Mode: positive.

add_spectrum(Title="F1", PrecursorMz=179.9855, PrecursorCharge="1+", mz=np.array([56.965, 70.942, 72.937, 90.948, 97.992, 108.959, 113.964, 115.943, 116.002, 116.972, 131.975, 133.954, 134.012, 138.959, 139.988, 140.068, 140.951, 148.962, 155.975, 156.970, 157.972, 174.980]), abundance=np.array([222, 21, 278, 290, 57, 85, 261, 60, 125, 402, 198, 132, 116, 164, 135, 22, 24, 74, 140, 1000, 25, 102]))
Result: Likely iron adduct ion: FeC5H6N3O+. Eluted at 6.0 min.

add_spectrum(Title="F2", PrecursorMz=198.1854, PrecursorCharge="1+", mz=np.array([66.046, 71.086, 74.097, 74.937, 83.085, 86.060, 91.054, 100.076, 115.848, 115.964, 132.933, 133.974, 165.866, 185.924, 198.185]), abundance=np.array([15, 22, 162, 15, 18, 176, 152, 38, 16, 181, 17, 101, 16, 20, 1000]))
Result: Ion formula probably C12H24NO+. Eluted at 5.5 min.
Annotated peaks: 71.086 C5H11+; 74.097 C4H12N+; 83.085 C6H11+; 86.060 C4H8NO+; 91.054 C7H7+; 100.076 C5H10NO+; 198.185 C12H24NO+ precursor

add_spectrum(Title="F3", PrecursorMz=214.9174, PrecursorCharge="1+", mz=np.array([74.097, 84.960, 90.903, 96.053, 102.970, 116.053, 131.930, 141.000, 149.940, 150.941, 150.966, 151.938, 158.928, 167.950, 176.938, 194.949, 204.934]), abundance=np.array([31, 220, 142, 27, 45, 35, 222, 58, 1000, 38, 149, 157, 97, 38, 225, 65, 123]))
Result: Reads as inorganic or metal-containing ion. Eluted at 5.8 min.

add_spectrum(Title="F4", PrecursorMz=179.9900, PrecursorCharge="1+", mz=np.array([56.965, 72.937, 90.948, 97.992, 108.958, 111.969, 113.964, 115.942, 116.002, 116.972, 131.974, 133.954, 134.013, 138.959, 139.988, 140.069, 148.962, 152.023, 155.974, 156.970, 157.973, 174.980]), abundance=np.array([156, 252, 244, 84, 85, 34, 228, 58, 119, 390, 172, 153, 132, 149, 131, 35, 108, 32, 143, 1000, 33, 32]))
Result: Reads as inorganic or metal-containing ion. Eluted at 5.5 min.

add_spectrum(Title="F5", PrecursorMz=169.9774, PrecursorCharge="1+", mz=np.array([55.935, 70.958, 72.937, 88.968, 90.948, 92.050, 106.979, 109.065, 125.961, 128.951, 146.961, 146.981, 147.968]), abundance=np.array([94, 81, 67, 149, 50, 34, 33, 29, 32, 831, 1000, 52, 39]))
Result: Reads as inorganic or metal-containing ion. Eluted at 5.8 min.

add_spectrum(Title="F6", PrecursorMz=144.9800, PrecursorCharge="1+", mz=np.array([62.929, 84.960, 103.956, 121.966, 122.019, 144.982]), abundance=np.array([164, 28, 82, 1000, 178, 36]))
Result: Reads as inorganic or metal-containing ion. Eluted at 5.7 min.

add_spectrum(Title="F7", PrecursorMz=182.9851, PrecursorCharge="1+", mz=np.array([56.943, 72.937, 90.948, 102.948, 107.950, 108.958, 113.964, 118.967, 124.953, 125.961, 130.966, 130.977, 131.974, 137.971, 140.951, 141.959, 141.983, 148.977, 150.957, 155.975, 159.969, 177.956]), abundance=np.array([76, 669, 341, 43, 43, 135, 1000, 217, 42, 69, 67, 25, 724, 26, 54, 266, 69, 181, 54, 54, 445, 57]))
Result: Reads as inorganic or metal-containing ion. Eluted at 5.6 min.

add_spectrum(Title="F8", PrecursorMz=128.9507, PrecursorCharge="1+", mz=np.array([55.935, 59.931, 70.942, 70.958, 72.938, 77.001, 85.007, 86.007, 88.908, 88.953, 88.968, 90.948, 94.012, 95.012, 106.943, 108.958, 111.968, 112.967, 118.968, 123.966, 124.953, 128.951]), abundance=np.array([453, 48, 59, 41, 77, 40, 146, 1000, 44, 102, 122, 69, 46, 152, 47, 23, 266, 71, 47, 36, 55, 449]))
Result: Reads as inorganic or metal-containing ion. Eluted at 5.8 min.

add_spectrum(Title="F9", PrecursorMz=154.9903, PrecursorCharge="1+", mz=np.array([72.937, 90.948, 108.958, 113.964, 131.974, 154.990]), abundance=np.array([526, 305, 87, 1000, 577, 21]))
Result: Reads as inorganic or metal-containing ion. Eluted at 6.0 min.

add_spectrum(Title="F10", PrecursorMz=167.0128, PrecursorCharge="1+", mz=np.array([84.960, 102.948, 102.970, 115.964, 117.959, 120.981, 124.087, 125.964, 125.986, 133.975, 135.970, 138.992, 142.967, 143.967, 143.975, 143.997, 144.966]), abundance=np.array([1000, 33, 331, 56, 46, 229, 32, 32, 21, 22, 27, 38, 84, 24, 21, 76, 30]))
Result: Reads as inorganic or metal-containing ion. Eluted at 5.8 min.

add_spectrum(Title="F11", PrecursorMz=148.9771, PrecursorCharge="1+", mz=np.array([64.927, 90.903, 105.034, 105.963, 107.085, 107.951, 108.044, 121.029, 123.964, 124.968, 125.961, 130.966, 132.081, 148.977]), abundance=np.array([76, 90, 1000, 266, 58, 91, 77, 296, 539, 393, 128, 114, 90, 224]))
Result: Reads as inorganic or metal-containing ion. Eluted at 5.8 min.

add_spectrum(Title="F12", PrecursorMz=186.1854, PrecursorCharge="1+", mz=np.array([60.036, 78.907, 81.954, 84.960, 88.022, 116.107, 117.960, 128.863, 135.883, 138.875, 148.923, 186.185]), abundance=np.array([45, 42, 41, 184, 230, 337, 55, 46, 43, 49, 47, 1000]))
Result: Likely formula C11H23NO ([M+H]+, ion C11H24NO+). Eluted at 5.6 min.

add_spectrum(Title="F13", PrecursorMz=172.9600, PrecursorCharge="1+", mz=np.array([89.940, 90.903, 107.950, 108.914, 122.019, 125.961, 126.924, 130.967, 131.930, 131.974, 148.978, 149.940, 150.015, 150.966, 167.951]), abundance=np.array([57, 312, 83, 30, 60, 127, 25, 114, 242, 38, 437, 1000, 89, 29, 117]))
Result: Reads as inorganic or metal-containing ion. Eluted at 5.5 min.

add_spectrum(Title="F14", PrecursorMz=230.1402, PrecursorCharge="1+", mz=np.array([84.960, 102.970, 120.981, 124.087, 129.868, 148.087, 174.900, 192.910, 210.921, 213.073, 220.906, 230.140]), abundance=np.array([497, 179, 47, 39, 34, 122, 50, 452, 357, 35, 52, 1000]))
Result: Ion formula probably C12H16N5+. Some main peaks are unassigned, so the spectrum may be mixed. Eluted at 5.7 min.

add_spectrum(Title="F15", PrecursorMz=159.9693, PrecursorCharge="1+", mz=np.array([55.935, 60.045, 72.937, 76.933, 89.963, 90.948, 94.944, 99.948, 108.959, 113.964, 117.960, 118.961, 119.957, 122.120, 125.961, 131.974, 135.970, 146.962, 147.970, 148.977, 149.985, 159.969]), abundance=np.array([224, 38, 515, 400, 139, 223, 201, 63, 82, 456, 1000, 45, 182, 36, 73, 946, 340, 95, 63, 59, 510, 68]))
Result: Reads as inorganic or metal-containing ion. Eluted at 5.7 min.

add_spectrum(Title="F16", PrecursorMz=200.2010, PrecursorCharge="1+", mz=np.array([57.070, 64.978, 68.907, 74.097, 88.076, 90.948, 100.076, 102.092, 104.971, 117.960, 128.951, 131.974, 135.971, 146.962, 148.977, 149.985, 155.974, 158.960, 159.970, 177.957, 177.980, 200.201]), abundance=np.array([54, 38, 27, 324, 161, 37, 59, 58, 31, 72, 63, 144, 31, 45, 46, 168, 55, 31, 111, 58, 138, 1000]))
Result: Likely formula C12H25NO ([M+H]+, ion C12H26NO+). Eluted at 6.0 min.

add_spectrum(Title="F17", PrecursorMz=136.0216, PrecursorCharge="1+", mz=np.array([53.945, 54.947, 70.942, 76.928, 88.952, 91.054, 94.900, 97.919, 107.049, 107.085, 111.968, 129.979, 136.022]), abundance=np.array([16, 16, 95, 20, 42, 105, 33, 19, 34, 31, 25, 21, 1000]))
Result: Unassigned. Eluted at 5.8 min.

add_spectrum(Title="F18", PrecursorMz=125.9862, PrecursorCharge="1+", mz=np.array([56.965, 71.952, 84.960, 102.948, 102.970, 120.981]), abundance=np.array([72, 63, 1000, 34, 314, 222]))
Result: Reads as inorganic or metal-containing ion. Eluted at 5.8 min.

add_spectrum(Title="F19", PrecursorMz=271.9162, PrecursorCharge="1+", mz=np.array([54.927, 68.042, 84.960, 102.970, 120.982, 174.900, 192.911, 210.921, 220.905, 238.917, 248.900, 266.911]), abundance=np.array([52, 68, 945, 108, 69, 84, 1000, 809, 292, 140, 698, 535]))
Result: Reads as inorganic or metal-containing ion. Eluted at 5.9 min.

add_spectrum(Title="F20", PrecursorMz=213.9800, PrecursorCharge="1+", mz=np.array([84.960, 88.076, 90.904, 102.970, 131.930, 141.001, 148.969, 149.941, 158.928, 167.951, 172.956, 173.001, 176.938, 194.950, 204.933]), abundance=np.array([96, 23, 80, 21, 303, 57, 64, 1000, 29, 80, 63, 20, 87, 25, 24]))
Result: Reads as inorganic or metal-containing ion. Eluted at 5.9 min.

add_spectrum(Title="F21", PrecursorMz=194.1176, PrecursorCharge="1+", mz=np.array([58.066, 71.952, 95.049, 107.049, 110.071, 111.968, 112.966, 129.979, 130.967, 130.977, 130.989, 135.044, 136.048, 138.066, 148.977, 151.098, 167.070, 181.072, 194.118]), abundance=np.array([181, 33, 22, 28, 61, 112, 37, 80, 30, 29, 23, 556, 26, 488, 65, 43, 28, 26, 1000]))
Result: Likely formula C11H15NO2 ([M+H]+, ion C11H16NO2+). Eluted at 5.6 min.

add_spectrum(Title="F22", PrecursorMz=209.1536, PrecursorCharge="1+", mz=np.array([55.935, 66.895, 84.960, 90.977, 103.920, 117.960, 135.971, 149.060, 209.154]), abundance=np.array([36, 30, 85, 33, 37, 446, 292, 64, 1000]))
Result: Reads as inorganic or metal-containing ion. Eluted at 5.7 min.

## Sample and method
Mass spectrometer: Q Exactive
This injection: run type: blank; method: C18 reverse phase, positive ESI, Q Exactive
Data set: ONR Primary Bile acids
Tags: GNPS, Metabolomics, Bile acids
Repository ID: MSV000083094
